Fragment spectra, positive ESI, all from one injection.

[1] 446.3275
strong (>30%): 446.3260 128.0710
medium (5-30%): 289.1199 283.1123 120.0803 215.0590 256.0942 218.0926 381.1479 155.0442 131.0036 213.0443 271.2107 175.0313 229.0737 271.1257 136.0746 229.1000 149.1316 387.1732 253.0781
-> Best ion formula, uncertain: C27H44NO4+. Retention time: 3.9 min.

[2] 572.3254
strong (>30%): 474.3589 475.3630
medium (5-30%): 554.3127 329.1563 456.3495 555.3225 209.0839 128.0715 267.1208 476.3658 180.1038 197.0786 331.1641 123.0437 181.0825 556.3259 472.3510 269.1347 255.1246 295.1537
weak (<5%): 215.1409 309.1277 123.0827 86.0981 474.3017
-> Best ion formula, uncertain: C29H50NO8S+. Retention time: 4.1 min.

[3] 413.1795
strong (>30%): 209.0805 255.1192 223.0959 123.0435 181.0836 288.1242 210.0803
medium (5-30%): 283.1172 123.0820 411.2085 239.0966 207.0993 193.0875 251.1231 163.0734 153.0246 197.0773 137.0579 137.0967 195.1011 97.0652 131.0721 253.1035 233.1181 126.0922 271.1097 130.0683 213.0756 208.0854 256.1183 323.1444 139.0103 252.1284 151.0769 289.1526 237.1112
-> Mass differences fit C6H12O6 to 233.1181. Retention time: 4.3 min.

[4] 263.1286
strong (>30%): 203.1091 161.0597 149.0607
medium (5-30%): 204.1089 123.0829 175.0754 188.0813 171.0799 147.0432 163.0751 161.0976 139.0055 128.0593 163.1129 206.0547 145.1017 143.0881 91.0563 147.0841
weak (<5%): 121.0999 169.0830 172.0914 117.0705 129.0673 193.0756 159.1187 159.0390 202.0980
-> Mass differences fit C2H4O2 to 203.1091. Best ion formula, uncertain: C15H19O4+. This spectrum alone may not be enough to confirm it. Retention time: 4.4 min.

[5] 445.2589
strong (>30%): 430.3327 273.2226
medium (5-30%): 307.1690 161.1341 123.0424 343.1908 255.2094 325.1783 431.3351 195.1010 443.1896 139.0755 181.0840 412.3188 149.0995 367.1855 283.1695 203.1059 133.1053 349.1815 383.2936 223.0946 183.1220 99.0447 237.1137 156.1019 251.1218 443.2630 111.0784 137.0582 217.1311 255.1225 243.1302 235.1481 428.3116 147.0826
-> Best ion formula, uncertain: C26H37O6+. Some main peaks are unassigned, so the spectrum may be mixed. Retention time: 4.6 min.

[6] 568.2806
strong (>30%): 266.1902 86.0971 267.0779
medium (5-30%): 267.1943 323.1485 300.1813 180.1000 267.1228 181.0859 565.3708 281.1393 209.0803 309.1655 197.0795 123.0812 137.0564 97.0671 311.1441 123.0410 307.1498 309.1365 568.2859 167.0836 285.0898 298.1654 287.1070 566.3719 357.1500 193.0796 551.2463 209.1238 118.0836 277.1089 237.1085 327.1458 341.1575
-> Low-mass fragments fit 86.0971 C5H12N+. Often a marker: 86.0971 (leucine or isoleucine immonium); isomers are possible. Retention time: 4.6 min.

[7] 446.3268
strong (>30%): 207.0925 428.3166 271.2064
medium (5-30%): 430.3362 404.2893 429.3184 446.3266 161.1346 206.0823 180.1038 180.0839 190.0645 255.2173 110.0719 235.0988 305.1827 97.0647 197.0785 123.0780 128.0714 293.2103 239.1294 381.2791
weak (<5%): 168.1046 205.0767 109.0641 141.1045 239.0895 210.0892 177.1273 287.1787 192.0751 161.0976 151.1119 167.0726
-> Mass differences fit H2O to 428.3166. Best ion formula, uncertain: C27H44NO4+. Some main peaks are unassigned, so the spectrum may be mixed. Retention time: 5.0 min.

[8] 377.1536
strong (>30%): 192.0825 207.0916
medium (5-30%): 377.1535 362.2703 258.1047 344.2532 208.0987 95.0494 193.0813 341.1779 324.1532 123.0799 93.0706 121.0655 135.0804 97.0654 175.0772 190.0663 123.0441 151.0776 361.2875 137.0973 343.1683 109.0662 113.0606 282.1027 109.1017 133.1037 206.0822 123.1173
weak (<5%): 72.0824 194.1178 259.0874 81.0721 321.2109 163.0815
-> Low-mass fragments fit 137.0973 C9H13O+, 109.0662 C7H9O+, 93.0706 C7H9+. Formula candidates: C19H25N2O4S+, score 0.20. Retention time: 5.3 min.

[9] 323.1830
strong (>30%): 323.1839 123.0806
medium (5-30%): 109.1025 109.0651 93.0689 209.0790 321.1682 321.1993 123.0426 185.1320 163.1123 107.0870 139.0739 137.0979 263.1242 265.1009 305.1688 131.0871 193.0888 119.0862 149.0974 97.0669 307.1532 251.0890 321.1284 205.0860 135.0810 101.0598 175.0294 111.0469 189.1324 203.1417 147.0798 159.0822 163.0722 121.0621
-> Low-mass fragments fit 137.0979 C9H13O+, 109.1025 C8H13+, 107.0870 C8H11+. Formula candidates: C16H28NaO5+, score 0.22; C13H27N2O7+, score 0.15. Retention time: 5.4 min.

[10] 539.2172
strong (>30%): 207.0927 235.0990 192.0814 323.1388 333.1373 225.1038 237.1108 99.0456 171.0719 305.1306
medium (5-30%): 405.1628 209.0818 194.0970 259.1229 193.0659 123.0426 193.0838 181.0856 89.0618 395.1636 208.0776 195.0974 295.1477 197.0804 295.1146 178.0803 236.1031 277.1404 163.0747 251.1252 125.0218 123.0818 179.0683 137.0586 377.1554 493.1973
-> Low-mass fragments fit 99.0456 C5H7O2+. Retention time: 5.4 min.

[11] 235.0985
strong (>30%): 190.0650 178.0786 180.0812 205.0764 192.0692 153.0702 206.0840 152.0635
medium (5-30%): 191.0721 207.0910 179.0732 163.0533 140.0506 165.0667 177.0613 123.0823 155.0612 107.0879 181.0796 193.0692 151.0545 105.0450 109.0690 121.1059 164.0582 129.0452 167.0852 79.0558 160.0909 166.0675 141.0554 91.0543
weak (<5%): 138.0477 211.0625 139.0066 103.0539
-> Ion C14H11N4+, likely [M+H]+ of C14H10N4; structure open. Retention time: 5.6 min.

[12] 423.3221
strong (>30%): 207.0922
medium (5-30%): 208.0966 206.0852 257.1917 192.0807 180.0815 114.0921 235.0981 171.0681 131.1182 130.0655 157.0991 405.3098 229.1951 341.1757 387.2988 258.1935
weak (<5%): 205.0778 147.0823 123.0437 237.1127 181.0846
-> Best ion formula, uncertain: C24H43N2O4+. Retention time: 5.7 min.

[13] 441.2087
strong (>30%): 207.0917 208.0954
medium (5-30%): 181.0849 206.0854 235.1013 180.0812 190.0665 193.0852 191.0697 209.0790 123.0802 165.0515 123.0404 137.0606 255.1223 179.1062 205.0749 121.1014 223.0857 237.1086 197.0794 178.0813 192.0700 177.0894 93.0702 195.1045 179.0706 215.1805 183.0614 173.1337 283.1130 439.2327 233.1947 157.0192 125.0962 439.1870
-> Low-mass fragments fit 173.1337 C13H17+, 121.1014 C9H13+, 93.0702 C7H9+. Retention time: 5.8 min.

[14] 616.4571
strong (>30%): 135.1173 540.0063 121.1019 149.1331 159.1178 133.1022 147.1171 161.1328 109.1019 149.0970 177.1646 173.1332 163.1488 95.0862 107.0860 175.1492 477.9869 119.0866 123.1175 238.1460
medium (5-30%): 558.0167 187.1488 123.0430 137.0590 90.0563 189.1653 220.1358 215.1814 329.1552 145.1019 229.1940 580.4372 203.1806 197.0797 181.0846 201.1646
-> Mass differences fit 2 H2O to 580.4372. Low-mass fragments fit 149.1331 C11H17+, 135.1173 C10H15+, 121.1019 C9H13+. Retention time: 8.2 min.

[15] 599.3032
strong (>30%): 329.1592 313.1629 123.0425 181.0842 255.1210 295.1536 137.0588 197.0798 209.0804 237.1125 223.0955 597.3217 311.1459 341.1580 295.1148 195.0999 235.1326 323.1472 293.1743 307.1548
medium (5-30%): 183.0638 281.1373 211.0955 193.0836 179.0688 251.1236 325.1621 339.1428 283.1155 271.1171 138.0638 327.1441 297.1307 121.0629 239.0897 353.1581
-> Formula candidates: C28H48NaO12+, score 0.10. Retention time: 12.8 min.

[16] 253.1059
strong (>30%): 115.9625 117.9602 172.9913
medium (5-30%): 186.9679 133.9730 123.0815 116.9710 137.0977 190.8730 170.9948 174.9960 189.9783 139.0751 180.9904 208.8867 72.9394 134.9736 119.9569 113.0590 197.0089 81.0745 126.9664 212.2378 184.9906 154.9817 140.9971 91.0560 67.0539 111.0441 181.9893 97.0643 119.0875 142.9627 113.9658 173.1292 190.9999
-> Low-mass fragments fit 137.0977 C9H13O+, 67.0539 C5H7+. Retention time: 13.2 min.

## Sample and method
Source given for the study: Homo sapiens
Acquired on: maXis
Preparation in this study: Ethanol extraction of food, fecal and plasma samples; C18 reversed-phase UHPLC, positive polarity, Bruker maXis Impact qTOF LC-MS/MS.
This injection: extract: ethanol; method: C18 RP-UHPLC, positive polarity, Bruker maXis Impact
Study: CIAO C18-LC-MS/MS Positive Polarity
